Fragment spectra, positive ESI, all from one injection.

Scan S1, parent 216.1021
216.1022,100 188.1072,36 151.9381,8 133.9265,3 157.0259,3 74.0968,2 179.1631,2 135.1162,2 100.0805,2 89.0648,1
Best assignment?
Likely formula C13H13NO2 ([M+H]+, ion C13H14NO2+). Estimated probability 0.73. tR 3.9 min.
Peaks:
  216.1022 = precursor
  188.1072 = C12H14NO+ (CO lost)

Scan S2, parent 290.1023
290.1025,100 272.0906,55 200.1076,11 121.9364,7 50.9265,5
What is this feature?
Ion formula probably C15H16NO5+. This ion alone may not settle the call. Estimated probability 0.90. tR 4.2 min.
Peaks:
  290.1025 = precursor
  272.0906 = C15H14NO4+ (H2O lost)
  200.1076 = C13H14NO+ (C2H2O4 lost)

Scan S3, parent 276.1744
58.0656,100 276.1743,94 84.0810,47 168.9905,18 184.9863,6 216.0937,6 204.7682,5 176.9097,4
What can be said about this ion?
Tentatively cyclobenzaprine, CN(C)CCC=C1c2ccccc2C=Cc2ccccc21 (C20H21N, [M+H]+). Likely class: Dibenzocycloheptenes. Estimated probability 0.53. tR 4.0 min.
Peaks:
  276.1743 = precursor
  84.0810 = C5H10N+
  58.0656 = C3H8N+
Candidates, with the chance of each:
  cyclobenzaprine, CN(C)CCC=C1c2ccccc2C=Cc2ccccc21 as [M+H]+, p=53%
  E-10-Hydroxyamitriptyline, CN(C)CCC=C1c2ccccc2CC(O)c2ccccc21 as [M+H-H2O]+, p=12%
  not listed, p=35%

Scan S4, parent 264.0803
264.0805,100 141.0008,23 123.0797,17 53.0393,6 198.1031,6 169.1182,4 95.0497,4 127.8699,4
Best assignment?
[M+H]+ of C12H13N3O2S, probably N-(4,6-dimethylpyrimidin-2-yl)benzenesulfonamide, Cc1cc(C)nc(NS(=O)(=O)c2ccccc2)n1. Likely class: Benzene and substituted derivatives. Estimated probability 0.75. tR 3.4 min.
Peaks:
  264.0805 = precursor
  198.1031 = C12H12N3+ (H2O2S lost)
  141.0008 = C6H5O2S+ from *S(=O)(=O)c1ccccc1
  123.0797 = C8H11O+
  95.0497 = C6H7O+
  53.0393 = C4H5+
Candidates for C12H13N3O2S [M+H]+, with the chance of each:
  N-(4,6-dimethylpyrimidin-2-yl)benzenesulfonamide, Cc1cc(C)nc(NS(=O)(=O)c2ccccc2)n1, p=75%
  not listed, p=25%

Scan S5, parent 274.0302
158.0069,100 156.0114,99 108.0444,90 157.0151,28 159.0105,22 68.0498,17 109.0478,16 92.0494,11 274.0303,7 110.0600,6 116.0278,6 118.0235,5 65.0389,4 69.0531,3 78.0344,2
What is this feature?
No annotation. tR 2.5 min.

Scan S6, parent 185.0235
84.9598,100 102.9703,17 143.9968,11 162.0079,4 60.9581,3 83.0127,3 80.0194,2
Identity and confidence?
Likely inorganic or metal-containing ion. Estimated probability 0.80. tR 2.5 min.

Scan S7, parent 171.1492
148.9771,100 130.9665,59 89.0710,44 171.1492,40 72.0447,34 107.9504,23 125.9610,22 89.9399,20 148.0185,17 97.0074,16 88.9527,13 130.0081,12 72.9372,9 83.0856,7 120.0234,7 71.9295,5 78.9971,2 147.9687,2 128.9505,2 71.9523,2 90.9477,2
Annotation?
Ion formula probably C9H19N2O+. Some main peaks are unassigned, so the spectrum may be mixed. tR 2.9 min.

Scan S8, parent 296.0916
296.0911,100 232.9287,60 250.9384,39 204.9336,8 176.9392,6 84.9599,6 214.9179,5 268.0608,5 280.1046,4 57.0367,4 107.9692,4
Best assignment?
Likely inorganic or metal-containing ion. Estimated probability 0.80. tR 2.0 min.

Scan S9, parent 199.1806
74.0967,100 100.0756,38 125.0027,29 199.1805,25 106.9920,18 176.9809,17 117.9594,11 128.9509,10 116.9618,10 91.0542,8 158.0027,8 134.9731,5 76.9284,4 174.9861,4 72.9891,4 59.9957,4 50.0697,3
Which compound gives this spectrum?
Ion formula probably C11H23N2O+. Estimated probability 0.57. tR 3.2 min.
Peaks:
  199.1805 = precursor
  100.0756 = C5H10NO+ (C6H13N lost)
  91.0542 = C7H7+
  74.0967 = C4H12N+
Candidates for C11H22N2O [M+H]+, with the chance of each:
  3-cyclohexyl-1,1-diethylurea, CCN(CC)C(=O)NC1CCCCC1, p=20%
  not listed, p=80%

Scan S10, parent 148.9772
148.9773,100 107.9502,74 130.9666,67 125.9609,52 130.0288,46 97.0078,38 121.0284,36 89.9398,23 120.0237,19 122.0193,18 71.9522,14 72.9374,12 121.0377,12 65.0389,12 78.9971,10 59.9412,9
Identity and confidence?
Likely inorganic or metal-containing ion. Estimated probability 0.80. tR 2.6 min.

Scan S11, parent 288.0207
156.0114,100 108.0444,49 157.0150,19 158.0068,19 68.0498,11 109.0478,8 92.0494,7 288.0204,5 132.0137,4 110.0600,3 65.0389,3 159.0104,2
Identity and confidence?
Tentatively Cc1onc(NS(=O)(=O)c2ccc(N)cc2)c1Cl (C10H10ClN3O3S, [M+H]+). Estimated probability 0.67. tR 2.8 min.
Peaks:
  288.0204 = precursor
  156.0114 = C6H6NO2S+
  108.0444 = C6H6NO+
  92.0494 = C6H6N+
  68.0498 = C4H6N+
Candidates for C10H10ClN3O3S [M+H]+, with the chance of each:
  Cc1onc(NS(=O)(=O)c2ccc(N)cc2)c1Cl, p=67%
  not listed, p=33%

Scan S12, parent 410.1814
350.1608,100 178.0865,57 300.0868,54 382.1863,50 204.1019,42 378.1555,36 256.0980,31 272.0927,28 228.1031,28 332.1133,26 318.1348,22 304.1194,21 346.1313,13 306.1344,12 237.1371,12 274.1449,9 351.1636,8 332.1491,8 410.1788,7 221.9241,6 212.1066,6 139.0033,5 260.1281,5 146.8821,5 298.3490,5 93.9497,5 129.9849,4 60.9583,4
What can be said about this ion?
Likely formula C20H27NO8 ([M+H]+, ion C20H28NO8+). Estimated probability 0.82. tR 3.8 min.
Peaks:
  410.1788 = precursor
  382.1863 = C19H28NO7+ (CO lost)
  378.1555 = C19H24NO7+ (CH4O lost)
  350.1608 = C18H24NO6+ (C2H4O2 lost)
  332.1491 = C18H22NO5+ (C2H6O3 lost)
  332.1133 = C17H18NO6+ (C3H10O2 lost)
  318.1348 = C17H20NO5+ (C3H8O3 lost)
  306.1344 = C16H20NO5+
  304.1194 = C16H18NO5+
  274.1449 = C16H20NO3+
  260.1281 = C15H18NO3+
  237.1371 = C13H19NO3+•
  228.1031 = C14H14NO2+
  212.1066 = C14H14NO+
  204.1019 = C12H14NO2+
  178.0865 = C10H12NO2+

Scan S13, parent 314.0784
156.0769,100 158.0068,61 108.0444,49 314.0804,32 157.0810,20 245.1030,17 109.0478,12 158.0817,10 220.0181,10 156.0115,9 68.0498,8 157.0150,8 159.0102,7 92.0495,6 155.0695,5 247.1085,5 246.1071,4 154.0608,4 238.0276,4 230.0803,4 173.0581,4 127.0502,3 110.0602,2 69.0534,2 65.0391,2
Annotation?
No annotation. tR 3.7 min.

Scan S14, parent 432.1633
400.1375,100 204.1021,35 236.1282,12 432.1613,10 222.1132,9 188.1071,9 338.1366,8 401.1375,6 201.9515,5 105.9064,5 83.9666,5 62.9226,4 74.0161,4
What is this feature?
Likely formula C20H27NO8 ([M+Na]+, ion C20H27NNaO8+). This ion alone may not settle the call. Estimated probability 0.79. tR 3.8 min.
Peaks:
  432.1613 = precursor
  400.1375 = C19H23NNaO7+ (CH4O lost)
  338.1366 = C18H21NNaO4+ (C2H6O4 lost)
  236.1282 = C13H18NO3+
  222.1132 = C12H16NO3+
  204.1021 = C12H14NO2+
  188.1071 = C12H14NO+

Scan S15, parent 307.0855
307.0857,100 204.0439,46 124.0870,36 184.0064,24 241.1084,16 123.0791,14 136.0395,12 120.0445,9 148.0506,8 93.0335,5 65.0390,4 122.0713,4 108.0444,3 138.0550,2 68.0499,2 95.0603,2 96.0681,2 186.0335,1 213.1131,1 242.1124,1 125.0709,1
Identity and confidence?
[M+H]+ of C13H14N4O3S, probably Cc1cc(C)nc(NS(=O)(=O)c2ccc(NC=O)cc2)n1. Likely class: Benzene and substituted derivatives. Estimated probability 0.73. tR 2.4 min.
Peaks:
  307.0857 = precursor
  241.1084 = C13H13N4O+ (H2O2S lost)
  204.0439 = C6H10N3O3S+
  184.0064 = C7H6NO3S+ from *S(=O)(=O)c1ccc(NC=O)cc1
  148.0506 = C7H6N3O+
  138.0550 = C7H8NO2+
  136.0395 = C7H6NO2+
  124.0870 = C6H10N3+ from *Nc1nc(C)cc(C)n1
  123.0791 = C6H9N3+•
  122.0713 = C6H8N3+ from *Nc1nc(C)cc(C)n1
  120.0445 = C7H6NO+ from *c1ccc(NC=O)cc1
  108.0444 = C6H6NO+
  93.0335 = C6H5O+
  68.0499 = C4H6N+
  65.0390 = C5H5+
Candidates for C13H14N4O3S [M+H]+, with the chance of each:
  Cc1cc(C)nc(NS(=O)(=O)c2ccc(NC=O)cc2)n1, p=73%
  not listed, p=27%

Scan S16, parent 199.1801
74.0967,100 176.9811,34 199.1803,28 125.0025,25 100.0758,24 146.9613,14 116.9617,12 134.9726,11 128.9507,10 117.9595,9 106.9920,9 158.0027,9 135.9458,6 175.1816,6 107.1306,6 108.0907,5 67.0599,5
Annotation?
Ion formula probably C11H23N2O+. Estimated probability 0.57. tR 2.4 min.
Peaks:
  199.1803 = precursor
  100.0758 = C5H10NO+ (C6H13N lost)
  74.0967 = C4H12N+
Candidates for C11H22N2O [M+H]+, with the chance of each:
  3-cyclohexyl-1,1-diethylurea, CCN(CC)C(=O)NC1CCCCC1, p=20%
  not listed, p=80%

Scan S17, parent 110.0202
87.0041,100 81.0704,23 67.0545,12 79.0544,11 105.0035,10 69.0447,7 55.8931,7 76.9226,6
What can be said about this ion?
Unassigned. tR 2.2 min.

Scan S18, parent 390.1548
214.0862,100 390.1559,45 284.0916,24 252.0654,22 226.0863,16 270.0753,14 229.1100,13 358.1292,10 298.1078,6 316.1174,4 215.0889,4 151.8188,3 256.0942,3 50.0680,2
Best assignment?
Likely formula C20H23NO7 ([M+H]+, ion C20H24NO7+). Estimated probability 0.75. tR 2.8 min.
Peaks:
  390.1559 = precursor
  358.1292 = C19H20NO6+ (CH4O lost)
  316.1174 = C17H18NO5+ (C3H6O2 lost)
  298.1078 = C17H16NO4+ (C3H8O3 lost)
  284.0916 = C16H14NO4+
  270.0753 = C15H12NO4+
  229.1100 = C14H15NO2+•
  226.0863 = C14H12NO2+
  214.0862 = C13H12NO2+

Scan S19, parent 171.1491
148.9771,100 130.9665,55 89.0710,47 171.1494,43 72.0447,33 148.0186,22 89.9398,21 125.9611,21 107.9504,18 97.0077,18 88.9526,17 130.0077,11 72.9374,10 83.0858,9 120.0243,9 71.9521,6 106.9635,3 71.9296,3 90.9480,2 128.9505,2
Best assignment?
Ion formula probably C9H19N2O+. Some main peaks are unassigned, so the spectrum may be mixed. tR 3.7 min.

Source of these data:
Mass spectrometer: Q Exactive
Run type: standard
Material: six-compound sulfonamide standard mix (sulfamethizole, sulfachloropyridazine, sulfadimethoxine and others)
Method: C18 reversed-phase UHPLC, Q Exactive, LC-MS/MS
Study: ONR - Primary - Standards
Accession: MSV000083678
